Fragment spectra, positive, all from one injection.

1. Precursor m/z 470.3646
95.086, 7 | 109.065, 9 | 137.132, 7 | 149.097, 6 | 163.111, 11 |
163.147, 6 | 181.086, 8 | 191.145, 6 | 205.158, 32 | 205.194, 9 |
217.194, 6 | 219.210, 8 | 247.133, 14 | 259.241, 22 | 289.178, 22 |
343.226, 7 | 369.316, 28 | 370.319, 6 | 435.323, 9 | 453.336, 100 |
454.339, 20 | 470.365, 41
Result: Precursor loses NH3 to 453.336. Tentative formulas, best first: C30H48NO3+ (83% of fragment height). Under C30H48NO3+: fragments: 453.336 C30H45O3+, 369.316 C26H41O+, 343.226 C22H31O3+, 289.178 C18H25O3+, 259.241 C19H31+, 247.133 C15H19O3+, 219.210 C16H27+, 217.194 C16H25+, 205.158 C14H21O+, 181.086 C10H13O3+, 163.111 C11H15O+, 149.097 C10H13O+, 137.132 C10H17+, 109.065 C7H9O+, 95.086 C7H11+. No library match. It comes off at 14.0 min.

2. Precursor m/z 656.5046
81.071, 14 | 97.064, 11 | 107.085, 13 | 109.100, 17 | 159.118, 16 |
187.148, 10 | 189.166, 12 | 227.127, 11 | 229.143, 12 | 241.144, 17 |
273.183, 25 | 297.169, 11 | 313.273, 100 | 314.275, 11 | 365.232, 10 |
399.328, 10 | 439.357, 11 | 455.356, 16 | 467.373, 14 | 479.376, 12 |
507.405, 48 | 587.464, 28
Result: Small ions: 109.100 C8H13+, 107.085 C8H11+. No formula scored well. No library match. It comes off at 14.0 min.

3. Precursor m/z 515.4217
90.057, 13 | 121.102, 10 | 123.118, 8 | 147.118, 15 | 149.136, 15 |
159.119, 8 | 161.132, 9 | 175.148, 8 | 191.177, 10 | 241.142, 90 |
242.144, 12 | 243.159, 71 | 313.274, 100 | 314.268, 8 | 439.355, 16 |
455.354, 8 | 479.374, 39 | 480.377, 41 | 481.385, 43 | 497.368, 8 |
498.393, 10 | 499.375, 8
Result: Best ion formula, uncertain: C32H55N2O3+. It comes off at 14.0 min.

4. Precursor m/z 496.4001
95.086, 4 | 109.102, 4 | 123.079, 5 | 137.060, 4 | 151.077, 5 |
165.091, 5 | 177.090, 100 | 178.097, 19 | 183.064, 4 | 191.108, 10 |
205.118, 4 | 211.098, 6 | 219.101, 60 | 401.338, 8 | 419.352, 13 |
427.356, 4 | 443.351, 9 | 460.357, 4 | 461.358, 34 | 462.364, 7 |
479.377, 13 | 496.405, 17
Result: Best ion formula, uncertain: C29H54NO5+. It comes off at 14.1 min.
Fragment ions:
165.091: C10H13O2+
177.090: C11H13O2+
183.064: C9H11O4+
219.101: C13H15O3+
419.352: C27H47O3+ (C2H7NO2 lost)
443.351: C29H47O3+ (2 H2O + NH3 lost)
496.405: precursor

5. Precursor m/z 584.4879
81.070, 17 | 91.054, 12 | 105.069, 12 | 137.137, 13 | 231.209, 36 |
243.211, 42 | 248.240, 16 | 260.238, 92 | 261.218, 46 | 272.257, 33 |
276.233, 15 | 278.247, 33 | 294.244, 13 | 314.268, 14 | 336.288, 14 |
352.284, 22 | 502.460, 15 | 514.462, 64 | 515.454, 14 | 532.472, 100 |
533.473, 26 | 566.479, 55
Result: C34H66NO6+; most likely C34H65NO6 as [M+H]+. No structure assigned. It comes off at 14.1 min.
Fragment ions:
81.070: C6H9+
91.054: C7H7+
243.211: C18H27+
260.238: C18H30N+
272.257: C16H34NO2+
276.233: C18H30NO+
278.247: C18H32NO+
314.268: C18H36NO3+
336.288: C21H38NO2+
352.284: C21H38NO3+
502.460: C33H60NO2+ (CH6O4 lost)
566.479: C34H64NO5+ (H2O lost)

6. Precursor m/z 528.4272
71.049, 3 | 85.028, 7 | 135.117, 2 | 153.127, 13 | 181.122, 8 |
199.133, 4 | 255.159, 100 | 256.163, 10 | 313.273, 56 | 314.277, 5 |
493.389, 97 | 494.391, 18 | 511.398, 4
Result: Best ion formula, uncertain: C30H58NO6+. It comes off at 14.1 min.
Fragment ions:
85.028: C4H5O2+
153.127: C10H17O+
181.122: C11H17O2+
199.133: C11H19O3+
255.159: C14H23O4+
313.273: C19H37O3+
493.389: C30H53O5+ (H2O + NH3 lost)
511.398: C30H55O6+ (NH3 lost)

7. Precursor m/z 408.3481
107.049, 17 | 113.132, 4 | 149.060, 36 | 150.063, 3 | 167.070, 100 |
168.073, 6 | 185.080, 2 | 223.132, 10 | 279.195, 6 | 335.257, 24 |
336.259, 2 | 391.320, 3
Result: Likely Octyl-3,5-di-tert-butyl-4-hydroxyhydrocinnamate, CCCCCCCCOC(=O)CCc1cc(C(C)(C)C)c(O)c(C(C)(C)C)c1 or a close isomer (C25H42O3, [M+NH4]+). It comes off at 14.1 min.
Fragment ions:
107.049: C7H7O+
113.132: C8H17+
149.060: C9H9O2+
167.070: C9H11O3+
223.132: C13H19O3+ (C12H27N lost)
279.195: C17H27O3+ (C8H19N lost)
335.257: C21H35O3+ (C4H11N lost)
Possible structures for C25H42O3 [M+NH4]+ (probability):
Octyl-3,5-di-tert-butyl-4-hydroxyhydrocinnamate, CCCCCCCCOC(=O)CCc1cc(C(C)(C)C)c(O)c(C(C)(C)C)c1 (0.21)
2-ethylhexyl 3-(3,5-ditert-butyl-4-hydroxyphenyl)propanoate, CCCCC(CC)COC(=O)CCc1cc(C(C)(C)C)c(O)c(C(C)(C)C)c1 (0.09)
CC(C)CCCCCOC(=O)CCc1cc(C(C)(C)C)c(O)c(C(C)(C)C)c1 (0.03)
something else (0.67)

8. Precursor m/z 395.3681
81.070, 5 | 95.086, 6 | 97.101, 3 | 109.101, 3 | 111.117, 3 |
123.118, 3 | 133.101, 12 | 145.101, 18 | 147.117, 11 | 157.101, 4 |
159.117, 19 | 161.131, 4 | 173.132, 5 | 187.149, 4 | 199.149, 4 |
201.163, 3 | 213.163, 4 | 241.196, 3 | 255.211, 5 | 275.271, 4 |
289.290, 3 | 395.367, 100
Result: Best ion formula, uncertain: C29H47+. It comes off at 14.1 min.
Fragment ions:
81.070: C6H9+
95.086: C7H11+
97.101: C7H13+
109.101: C8H13+
111.117: C8H15+
145.101: C11H13+
157.101: C12H13+
159.117: C12H15+
173.132: C13H17+
187.149: C14H19+
199.149: C15H19+ (C14H28 lost)
201.163: C15H21+ (C14H26 lost)
213.163: C16H21+ (C13H26 lost)
241.196: C18H25+ (C11H22 lost)
255.211: C19H27+ (C10H20 lost)
289.290: C21H37+ (C8H10 lost)
395.367: precursor
Possible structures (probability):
Ikshusterol, CCC(CCC(C)C1CCC2C3C(O)C=C4CC(O)CCC4(C)C3CCC12C)C(C)C as [M+H-2H2O]+ (0.19)
Stigmast-4-ene-3,6-diol, CCC(CCC(C)C1CCC2C3CC(O)C4=CC(O)CCC4(C)C3CCC12C)C(C)C as [M+H-2H2O]+ (0.04)
CCC(CCC(C)C1CCC2C3C=CC4=CC=CCC4(C)C3CCC12C)C(C)C as [M+H]+ (0.04)
something else (0.73)

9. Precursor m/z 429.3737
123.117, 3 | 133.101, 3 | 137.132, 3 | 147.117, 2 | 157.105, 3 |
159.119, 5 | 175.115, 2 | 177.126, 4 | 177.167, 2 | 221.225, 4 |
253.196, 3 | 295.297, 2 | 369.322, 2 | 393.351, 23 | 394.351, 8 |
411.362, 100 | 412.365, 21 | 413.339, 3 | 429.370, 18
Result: C29H49O2+; most likely C29H48O2 as [M+H]+. No structure assigned. It comes off at 14.1 min.
Fragment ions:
393.351: C29H45+ (2 H2O lost)
411.362: C29H47O+ (H2O lost)
429.370: precursor
Possible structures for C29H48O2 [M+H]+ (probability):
CCC(CCC(C)C1CCC2C3C(=O)C=C4CC(O)CCC4(C)C3CCC12C)C(C)C (0.10)
CCC(CCC(C)C1CCC2C3C(C=O)=C4CC(O)CCC4(C)C3CCC12C)C(C)C (0.08)
Stigmastane-3,6-dione, CCC(CCC(C)C1CCC2C3CC(=O)C4CC(=O)CCC4(C)C3CCC12C)C(C)C (0.04)
something else (0.78)

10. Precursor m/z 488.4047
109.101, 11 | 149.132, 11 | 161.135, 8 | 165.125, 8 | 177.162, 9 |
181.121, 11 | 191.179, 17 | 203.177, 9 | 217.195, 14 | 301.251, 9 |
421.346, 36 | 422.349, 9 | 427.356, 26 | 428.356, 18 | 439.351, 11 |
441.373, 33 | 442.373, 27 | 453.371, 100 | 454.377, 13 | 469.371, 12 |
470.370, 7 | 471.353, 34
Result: Small ions: 109.101 C8H13+. No formula scored well. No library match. It comes off at 14.2 min.

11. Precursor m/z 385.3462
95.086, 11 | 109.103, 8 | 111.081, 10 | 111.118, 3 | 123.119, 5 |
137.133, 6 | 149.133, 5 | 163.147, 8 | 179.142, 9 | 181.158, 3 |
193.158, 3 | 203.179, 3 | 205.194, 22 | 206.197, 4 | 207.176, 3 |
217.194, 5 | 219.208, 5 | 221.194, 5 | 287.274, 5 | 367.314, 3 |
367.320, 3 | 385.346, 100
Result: Best ion formula, uncertain: C27H45O+. It comes off at 14.2 min.
Fragment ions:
95.086: C7H11+
111.081: C7H11O+
111.118: C8H15+
137.133: C10H17+
179.142: C12H19O+
193.158: C13H21O+ (C14H24 lost)
203.179: C15H23+ (C12H22O lost)
205.194: C15H25+ (C12H20O lost)
217.194: C16H25+ (C11H20O lost)
287.274: C21H35+ (C6H10O lost)
385.346: precursor

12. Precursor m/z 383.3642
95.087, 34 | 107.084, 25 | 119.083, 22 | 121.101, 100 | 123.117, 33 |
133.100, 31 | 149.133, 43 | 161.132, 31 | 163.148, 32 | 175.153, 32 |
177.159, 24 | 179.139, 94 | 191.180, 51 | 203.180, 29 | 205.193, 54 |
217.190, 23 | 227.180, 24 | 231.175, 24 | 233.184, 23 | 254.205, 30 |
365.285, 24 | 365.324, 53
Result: No formula scored well. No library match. It comes off at 14.2 min.

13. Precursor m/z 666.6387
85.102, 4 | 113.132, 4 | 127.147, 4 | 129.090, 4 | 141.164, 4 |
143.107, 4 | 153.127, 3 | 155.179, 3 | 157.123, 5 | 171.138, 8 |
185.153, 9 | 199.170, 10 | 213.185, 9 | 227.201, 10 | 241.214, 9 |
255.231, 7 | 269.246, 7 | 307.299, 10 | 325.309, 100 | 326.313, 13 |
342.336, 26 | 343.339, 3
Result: Tentative formulas, best first: C42H84NO4+ (86% of fragment height). Under C42H84NO4+: fragment formulas: 342.336 C21H44NO2+, 325.309 C21H41O2+, 307.299 C21H39O+, 269.246 C17H33O2+, 255.231 C16H31O2+, 227.201 C14H27O2+, 213.185 C13H25O2+, 199.170 C12H23O2+, 185.153 C11H21O2+, 171.138 C10H19O2+, 157.123 C9H17O2+, 143.107 C8H15O2+, 141.164 C10H21+, 127.147 C9H19+, 85.102 C6H13+. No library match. It comes off at 14.2 min.

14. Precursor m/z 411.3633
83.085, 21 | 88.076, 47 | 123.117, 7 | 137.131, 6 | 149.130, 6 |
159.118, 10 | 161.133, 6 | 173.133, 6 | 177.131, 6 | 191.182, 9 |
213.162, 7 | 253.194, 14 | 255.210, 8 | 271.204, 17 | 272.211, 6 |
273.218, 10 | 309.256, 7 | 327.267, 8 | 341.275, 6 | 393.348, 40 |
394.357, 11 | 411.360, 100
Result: The ion is C29H47O+. This scan alone may not settle the call. It comes off at 14.2 min.

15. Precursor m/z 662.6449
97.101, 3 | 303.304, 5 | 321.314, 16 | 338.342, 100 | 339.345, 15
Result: Tentative formulas, best first: C43H84NO3+ (81% of fragment height). Under C43H84NO3+: assigned ions: 338.342 C22H44NO+, 321.314 C22H41O+, 303.304 C22H39+. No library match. It comes off at 14.2 min.

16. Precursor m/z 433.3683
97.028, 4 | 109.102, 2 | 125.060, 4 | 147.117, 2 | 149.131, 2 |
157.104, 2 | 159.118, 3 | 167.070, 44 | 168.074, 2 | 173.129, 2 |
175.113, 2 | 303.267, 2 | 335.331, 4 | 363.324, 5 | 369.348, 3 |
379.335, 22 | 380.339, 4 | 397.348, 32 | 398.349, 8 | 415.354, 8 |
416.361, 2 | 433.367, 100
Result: C28H49O3+; most likely C28H48O3 as [M+H]+. No structure assigned. It comes off at 14.2 min.
Fragment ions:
97.028: C5H5O2+
125.060: C7H9O2+
167.070: C9H11O3+
335.331: C23H43O+ (C5H6O2 lost)
363.324: C24H43O2+ (C4H6O lost)
379.335: C28H43+ (3 H2O lost)
397.348: C28H45O+ (2 H2O lost)
433.367: precursor

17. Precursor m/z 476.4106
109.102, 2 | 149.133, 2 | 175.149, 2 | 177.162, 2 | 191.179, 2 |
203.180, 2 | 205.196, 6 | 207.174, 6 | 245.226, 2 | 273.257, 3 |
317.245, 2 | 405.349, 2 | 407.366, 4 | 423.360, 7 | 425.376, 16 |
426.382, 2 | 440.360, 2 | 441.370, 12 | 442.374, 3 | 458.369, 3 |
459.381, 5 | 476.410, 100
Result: C30H54NO3+; most likely C30H50O3 as [M+NH4]+. No structure assigned. It comes off at 14.2 min.

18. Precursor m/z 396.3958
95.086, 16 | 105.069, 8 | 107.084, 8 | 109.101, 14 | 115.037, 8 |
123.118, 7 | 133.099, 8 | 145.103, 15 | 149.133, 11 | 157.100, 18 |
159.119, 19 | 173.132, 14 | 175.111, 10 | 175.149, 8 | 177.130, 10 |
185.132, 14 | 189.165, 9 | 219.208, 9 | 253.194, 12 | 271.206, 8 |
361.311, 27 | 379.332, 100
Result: Best ion formula, uncertain: C24H50N3O+. This ion alone may not settle the call. Some main peaks are unassigned, so the spectrum may be mixed. It comes off at 14.3 min.

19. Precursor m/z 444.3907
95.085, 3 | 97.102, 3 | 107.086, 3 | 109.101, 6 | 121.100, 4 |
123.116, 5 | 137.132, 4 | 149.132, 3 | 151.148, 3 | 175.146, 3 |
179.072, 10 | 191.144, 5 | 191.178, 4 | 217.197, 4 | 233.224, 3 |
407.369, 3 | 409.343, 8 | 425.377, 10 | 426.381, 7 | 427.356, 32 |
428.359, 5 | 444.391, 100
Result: Small ions: 151.148 C11H19+, 137.132 C10H17+, 109.101 C8H13+, 107.086 C8H11+, 97.102 C7H13+, 95.085 C7H11+. No formula scored well. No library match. It comes off at 14.3 min.

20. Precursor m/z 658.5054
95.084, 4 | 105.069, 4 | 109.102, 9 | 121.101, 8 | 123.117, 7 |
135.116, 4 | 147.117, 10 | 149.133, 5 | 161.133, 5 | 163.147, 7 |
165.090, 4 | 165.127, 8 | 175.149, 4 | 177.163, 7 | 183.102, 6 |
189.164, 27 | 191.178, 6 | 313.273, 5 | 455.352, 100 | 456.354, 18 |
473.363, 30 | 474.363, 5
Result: C40H68NO6+; most likely C40H64O6 as [M+NH4]+. No structure assigned. Likely class: Prenol lipids. It comes off at 14.3 min.
Fragment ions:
105.069: C8H9+
165.090: C10H13O2+
165.127: C11H17O+
183.102: C10H15O3+
189.164: C14H21+
313.273: C19H37O3+
455.352: C30H47O3+
473.363: C30H49O4+ (C10H19NO2 lost)

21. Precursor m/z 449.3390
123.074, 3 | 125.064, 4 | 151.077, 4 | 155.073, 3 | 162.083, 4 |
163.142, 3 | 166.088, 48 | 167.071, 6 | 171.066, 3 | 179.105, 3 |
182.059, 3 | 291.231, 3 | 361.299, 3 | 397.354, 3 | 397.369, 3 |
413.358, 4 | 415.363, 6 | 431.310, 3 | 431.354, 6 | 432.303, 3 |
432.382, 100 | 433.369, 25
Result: Best ion formula, uncertain: C26H50KO3+. This ion alone may not settle the call. Some main peaks are unassigned, so the spectrum may be mixed. It comes off at 14.4 min.

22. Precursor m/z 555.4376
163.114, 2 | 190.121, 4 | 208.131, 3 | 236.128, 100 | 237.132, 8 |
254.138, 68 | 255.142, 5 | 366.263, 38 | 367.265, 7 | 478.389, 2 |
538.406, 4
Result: Best ion formula, uncertain: C31H59N2O6+. It comes off at 14.4 min.
Fragment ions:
236.128: C13H18NO3+
254.138: C13H20NO4+
366.263: C21H36NO4+ (C10H23NO2 lost)

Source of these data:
Source given for the study: eudicotyledons
Instrument: Maxis II q-TOF
Preparation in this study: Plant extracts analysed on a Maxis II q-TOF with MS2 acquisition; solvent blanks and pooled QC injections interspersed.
Title: Various plant parts
Tags: Euphorbia, LC-MS
